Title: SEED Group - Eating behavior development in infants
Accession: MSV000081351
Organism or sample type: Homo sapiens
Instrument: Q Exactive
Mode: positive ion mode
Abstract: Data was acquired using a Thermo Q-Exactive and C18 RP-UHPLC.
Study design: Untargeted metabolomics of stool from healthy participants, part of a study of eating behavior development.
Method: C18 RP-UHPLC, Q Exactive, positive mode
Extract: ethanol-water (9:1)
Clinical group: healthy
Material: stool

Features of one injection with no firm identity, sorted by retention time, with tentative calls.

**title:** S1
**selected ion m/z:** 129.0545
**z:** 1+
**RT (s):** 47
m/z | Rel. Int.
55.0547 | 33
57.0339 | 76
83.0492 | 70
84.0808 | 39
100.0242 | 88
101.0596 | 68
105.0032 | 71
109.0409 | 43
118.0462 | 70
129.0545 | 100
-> Losses from the precursor: CO to 101.0596, CH2O2 to 83.0492, C2H2O3 to 55.0547. By mass alone: 83.0492 C5H7O+, 57.0339 C3H5O+, 55.0547 C4H7+.

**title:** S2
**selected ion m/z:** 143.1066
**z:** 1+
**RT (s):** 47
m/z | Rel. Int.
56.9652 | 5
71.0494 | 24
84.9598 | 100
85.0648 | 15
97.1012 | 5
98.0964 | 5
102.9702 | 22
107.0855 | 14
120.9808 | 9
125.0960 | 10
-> C8H15O2+; most likely C8H14O2 as [M+H]+. No structure assigned. Some main peaks are unassigned, so the spectrum may be mixed.

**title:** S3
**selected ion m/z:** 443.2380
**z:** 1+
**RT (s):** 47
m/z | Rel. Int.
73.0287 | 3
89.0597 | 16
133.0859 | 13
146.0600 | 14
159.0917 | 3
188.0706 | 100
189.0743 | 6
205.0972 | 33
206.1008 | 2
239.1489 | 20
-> Candidate ion formulas, none certain: C21H35N2O8+ 0.51. Assuming C21H35N2O8+: assigned ions: 239.1489 C10H23O6+, 205.0972 C11H13N2O2+, 188.0706 C11H10NO2+, 146.0600 C9H8NO+, 89.0597 C4H9O2+.

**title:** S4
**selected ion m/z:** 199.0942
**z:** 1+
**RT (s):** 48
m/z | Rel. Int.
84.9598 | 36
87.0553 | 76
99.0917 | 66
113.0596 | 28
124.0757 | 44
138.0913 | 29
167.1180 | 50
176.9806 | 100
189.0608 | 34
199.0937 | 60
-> By mass alone: 124.0757 C7H10NO+.

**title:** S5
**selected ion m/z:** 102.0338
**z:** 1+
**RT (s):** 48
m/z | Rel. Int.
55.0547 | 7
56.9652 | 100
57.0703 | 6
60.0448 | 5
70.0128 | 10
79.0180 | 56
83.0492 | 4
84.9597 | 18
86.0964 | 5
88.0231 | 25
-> Unassigned.

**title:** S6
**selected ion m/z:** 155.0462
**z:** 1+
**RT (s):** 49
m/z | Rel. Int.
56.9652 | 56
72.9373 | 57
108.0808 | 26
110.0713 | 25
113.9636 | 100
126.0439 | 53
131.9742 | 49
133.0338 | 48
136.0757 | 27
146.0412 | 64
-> Unassigned.

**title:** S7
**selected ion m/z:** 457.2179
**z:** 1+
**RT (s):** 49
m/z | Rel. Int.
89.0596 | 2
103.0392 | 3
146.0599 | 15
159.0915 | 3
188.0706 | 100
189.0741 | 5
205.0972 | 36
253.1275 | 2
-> Ion formula probably C21H33N2O9+. A better scan would help confirm this.
Peak assignments: m/z 146.0599 C9H8NO+ | m/z 188.0706 C11H10NO2+ | m/z 205.0972 C11H13N2O2+

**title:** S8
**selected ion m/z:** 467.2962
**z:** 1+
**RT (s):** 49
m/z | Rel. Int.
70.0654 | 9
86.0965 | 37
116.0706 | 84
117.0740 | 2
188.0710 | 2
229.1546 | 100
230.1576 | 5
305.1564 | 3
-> By mass alone: 116.0706 C5H10NO2+, 86.0965 C5H12N+, 70.0654 C4H8N+. Candidate ion formulas, none certain: C21H43N2O9+ 0.47.

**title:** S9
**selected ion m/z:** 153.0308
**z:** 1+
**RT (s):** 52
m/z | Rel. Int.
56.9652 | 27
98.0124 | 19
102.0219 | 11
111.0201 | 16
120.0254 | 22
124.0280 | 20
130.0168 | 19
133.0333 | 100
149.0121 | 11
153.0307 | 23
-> Losses from the precursor: C2H2O to 111.0201.

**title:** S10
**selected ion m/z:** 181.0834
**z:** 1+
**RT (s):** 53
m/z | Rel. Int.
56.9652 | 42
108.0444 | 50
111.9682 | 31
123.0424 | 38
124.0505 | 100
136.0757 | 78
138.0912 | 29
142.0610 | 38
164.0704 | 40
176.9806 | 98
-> By mass alone: 142.0610 C5H8N3O2+, 136.0757 C8H10NO+, 124.0505 C5H6N3O+, 108.0444 C6H6NO+.

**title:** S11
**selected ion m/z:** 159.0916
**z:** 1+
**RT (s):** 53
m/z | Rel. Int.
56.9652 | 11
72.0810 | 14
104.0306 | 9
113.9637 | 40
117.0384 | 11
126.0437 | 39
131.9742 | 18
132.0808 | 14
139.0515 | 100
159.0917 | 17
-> Ion formula probably C10H11N2+. A better scan would help confirm this. Some main peaks are unassigned, so the spectrum may be mixed.

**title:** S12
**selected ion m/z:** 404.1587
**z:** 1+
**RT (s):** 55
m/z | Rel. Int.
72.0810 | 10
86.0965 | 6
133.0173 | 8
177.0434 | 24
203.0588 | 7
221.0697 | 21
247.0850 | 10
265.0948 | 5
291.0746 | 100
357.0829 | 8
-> By mass alone: 86.0965 C5H12N+, 72.0810 C4H10N+.

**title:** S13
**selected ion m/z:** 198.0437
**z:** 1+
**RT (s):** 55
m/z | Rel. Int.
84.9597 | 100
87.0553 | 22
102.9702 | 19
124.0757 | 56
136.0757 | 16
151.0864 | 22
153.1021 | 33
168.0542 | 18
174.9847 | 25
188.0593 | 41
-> Likely calcium adduct ion: CaC7H12NO3+.

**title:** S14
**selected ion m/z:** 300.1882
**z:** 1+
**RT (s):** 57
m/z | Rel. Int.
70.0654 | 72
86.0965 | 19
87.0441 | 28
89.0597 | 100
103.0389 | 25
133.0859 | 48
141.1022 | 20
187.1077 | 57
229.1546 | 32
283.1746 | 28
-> By mass alone: 103.0389 C4H7O3+, 89.0597 C4H9O2+, 87.0441 C4H7O2+, 86.0965 C5H12N+, 70.0654 C4H8N+.

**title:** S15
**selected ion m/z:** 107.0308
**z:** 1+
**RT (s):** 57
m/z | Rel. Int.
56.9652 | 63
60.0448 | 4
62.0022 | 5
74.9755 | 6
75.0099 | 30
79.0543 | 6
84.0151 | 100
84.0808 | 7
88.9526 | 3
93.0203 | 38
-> No confident match or formula.

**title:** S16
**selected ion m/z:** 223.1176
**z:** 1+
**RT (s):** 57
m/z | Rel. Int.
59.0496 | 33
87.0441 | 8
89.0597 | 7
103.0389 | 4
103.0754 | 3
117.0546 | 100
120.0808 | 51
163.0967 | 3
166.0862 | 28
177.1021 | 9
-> By mass alone: 120.0808 C8H10N+, 117.0546 C5H9O3+, 89.0597 C4H9O2+, 87.0441 C4H7O2+, 59.0496 C3H7O+.

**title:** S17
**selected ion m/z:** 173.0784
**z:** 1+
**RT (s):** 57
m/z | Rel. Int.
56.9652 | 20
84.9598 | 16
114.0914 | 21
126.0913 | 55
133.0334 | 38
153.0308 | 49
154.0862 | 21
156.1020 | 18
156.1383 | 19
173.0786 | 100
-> No annotation.

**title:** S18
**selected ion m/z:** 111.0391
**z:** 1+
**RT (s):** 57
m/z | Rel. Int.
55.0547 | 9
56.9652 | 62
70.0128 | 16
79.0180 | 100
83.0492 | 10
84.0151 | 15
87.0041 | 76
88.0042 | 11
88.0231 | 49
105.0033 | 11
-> No confident match or formula.

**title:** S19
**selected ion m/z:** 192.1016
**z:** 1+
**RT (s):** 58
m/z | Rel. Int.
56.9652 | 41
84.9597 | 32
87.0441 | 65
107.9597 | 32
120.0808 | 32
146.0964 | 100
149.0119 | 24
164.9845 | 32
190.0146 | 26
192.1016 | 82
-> Ion formula C11H14NO2+; adduct and structure open.

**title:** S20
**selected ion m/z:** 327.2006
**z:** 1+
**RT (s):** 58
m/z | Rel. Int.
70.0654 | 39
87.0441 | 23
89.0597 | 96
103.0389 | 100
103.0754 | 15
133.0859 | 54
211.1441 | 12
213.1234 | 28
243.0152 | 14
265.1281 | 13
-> By mass alone: 103.0754 C5H11O2+, 103.0389 C4H7O3+, 89.0597 C4H9O2+, 87.0441 C4H7O2+, 70.0654 C4H8N+.

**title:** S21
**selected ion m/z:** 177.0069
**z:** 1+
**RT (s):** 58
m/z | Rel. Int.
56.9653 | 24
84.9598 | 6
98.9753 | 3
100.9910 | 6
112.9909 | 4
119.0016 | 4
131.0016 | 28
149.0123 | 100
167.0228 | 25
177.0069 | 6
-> Likely calcium adduct ion: CaC4H9O5+.

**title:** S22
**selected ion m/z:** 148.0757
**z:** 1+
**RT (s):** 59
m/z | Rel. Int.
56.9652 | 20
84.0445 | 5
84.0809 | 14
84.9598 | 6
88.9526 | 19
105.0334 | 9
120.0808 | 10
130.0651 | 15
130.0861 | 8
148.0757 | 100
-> C9H10NO+; most likely C9H9NO as [M+H]+. No structure assigned.

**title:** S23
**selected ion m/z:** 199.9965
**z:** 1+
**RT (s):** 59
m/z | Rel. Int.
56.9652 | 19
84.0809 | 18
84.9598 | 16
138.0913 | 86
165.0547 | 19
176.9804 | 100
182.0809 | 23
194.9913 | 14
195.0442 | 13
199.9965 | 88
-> Likely iron adduct ion: FeC2H9N4O2Na+.

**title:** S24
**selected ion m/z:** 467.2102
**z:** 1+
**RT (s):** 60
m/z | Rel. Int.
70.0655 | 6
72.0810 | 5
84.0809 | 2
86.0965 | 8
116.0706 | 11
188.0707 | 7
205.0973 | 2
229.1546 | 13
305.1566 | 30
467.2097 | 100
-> Losses from the precursor: C6H10O5 to 305.1566. By mass alone: 116.0706 C5H10NO2+, 86.0965 C5H12N+, 84.0809 C5H10N+, 72.0810 C4H10N+, 70.0655 C4H8N+. Candidate ion formulas, none certain: C25H31N4O3S+ 0.17.

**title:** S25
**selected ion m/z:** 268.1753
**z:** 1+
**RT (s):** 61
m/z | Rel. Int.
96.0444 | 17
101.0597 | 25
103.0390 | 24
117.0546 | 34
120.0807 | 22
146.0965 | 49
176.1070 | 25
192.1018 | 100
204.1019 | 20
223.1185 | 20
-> Ion formula probably C11H26NO6+. The call may need more than this one scan.
Peak assignments: m/z 101.0597 C5H9O2+ (C6H17NO4 lost) | m/z 103.0390 C4H7O3+ (C7H19NO3 lost) | m/z 117.0546 C5H9O3+ (C6H17NO3 lost) | m/z 223.1185 C9H19O6+ (C2H7N lost)

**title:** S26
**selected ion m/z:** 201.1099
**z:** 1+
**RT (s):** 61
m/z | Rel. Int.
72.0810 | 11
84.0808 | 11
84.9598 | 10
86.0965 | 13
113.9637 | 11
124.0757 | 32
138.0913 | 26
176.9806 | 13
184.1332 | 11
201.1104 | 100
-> By mass alone: 124.0757 C7H10NO+, 84.0808 C5H10N+, 72.0810 C4H10N+.

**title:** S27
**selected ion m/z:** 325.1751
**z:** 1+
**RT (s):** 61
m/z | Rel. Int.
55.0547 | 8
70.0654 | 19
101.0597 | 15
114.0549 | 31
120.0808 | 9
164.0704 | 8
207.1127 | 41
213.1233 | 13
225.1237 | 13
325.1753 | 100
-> Ion formula probably C16H25N2O5+.
Peak assignments: m/z 55.0547 C4H7+ | m/z 70.0654 C4H8N+ | m/z 101.0597 C5H9O2+ | m/z 114.0549 C5H8NO2+ | m/z 120.0808 C8H10N+ | m/z 164.0704 C9H10NO2+ (C7H15NO3 lost) | m/z 207.1127 C11H15N2O2+ (C5H10O3 lost) | m/z 213.1233 C10H17N2O3+ (C6H8O2 lost) | m/z 225.1237 C11H17N2O3+ (C5H8O2 lost) | m/z 325.1753 precursor

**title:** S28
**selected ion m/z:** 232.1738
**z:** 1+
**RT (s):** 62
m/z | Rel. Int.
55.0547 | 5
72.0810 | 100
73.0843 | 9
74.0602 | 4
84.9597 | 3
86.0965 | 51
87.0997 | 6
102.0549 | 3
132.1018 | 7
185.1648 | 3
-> C11H23N2O3+; most likely C11H22N2O3 as [M+H]+. No structure assigned. The selected precursor is its M+1 isotope peak.

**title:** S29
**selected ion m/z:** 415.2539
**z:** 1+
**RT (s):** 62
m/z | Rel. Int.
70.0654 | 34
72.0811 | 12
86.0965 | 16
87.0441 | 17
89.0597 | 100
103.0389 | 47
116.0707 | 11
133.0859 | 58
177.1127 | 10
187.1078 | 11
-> By mass alone: 116.0707 C5H10NO2+, 103.0389 C4H7O3+, 89.0597 C4H9O2+, 87.0441 C4H7O2+, 86.0965 C5H12N+, 72.0811 C4H10N+, 70.0654 C4H8N+. Candidate ion formulas, none certain: C19H35N4O6+ 0.11.

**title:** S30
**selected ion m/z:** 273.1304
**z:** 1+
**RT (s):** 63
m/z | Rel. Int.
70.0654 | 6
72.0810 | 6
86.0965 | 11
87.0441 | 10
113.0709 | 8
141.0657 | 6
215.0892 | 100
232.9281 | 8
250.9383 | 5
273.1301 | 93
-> By mass alone: 141.0657 C6H9N2O2+, 113.0709 C5H9N2O+, 87.0441 C4H7O2+, 86.0965 C5H12N+, 72.0810 C4H10N+, 70.0654 C4H8N+. Candidate ion formulas, none certain: C9H17N6O4+ 0.15.

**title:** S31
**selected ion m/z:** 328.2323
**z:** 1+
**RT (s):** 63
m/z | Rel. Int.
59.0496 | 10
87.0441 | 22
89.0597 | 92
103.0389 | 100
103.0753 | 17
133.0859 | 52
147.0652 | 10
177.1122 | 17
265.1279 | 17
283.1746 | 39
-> C14H34NO7+; most likely C14H30O7 as [M+NH4]+. No structure assigned.
Peak assignments: m/z 59.0496 C3H7O+ | m/z 87.0441 C4H7O2+ | m/z 89.0597 C4H9O2+ | m/z 103.0389 C4H7O3+ | m/z 103.0753 C5H11O2+ | m/z 147.0652 C6H11O4+ (C8H23NO3 lost) | m/z 177.1122 C8H17O4+ (C6H17NO3 lost) | m/z 283.1746 C12H27O7+ (C2H7N lost)
Possible structures for C14H30O7 [M+NH4]+ (probability): CCOCCOCCOCCOCCOCCOCCO (0.38) | CCC(O)COCCOCCOCCOCCOCCO (0.04) | not listed (0.58)

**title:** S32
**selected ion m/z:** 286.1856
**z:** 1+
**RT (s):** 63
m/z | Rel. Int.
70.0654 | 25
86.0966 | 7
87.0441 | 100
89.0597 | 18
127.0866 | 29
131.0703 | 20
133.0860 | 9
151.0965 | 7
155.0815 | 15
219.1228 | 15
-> By mass alone: 155.0815 C7H11N2O2+, 127.0866 C6H11N2O+, 86.0966 C5H12N+, 70.0654 C4H8N+.

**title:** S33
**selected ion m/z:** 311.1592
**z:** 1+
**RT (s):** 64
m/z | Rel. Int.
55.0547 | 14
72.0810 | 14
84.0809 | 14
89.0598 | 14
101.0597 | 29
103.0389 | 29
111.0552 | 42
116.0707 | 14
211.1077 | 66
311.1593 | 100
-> By mass alone: 116.0707 C5H10NO2+, 111.0552 C5H7N2O+, 103.0389 C4H7O3+, 101.0597 C5H9O2+, 89.0598 C4H9O2+, 84.0809 C5H10N+, 72.0810 C4H10N+, 55.0547 C4H7+. Candidate ion formulas, none certain: C15H23N2O5+ 0.37.

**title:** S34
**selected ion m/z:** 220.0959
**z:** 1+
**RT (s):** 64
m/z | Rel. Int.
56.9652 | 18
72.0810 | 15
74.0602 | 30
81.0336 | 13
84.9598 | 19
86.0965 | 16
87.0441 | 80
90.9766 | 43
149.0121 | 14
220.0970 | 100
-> Ion formula probably C12H14NO3+.
Peak assignments: m/z 72.0810 C4H10N+ (C8H4O3 lost) | m/z 74.0602 C3H8NO+ (C9H6O2 lost) | m/z 81.0336 C5H5O+ (C7H9NO2 lost) | m/z 87.0441 C4H7O2+ (C8H7NO lost) | m/z 220.0970 precursor
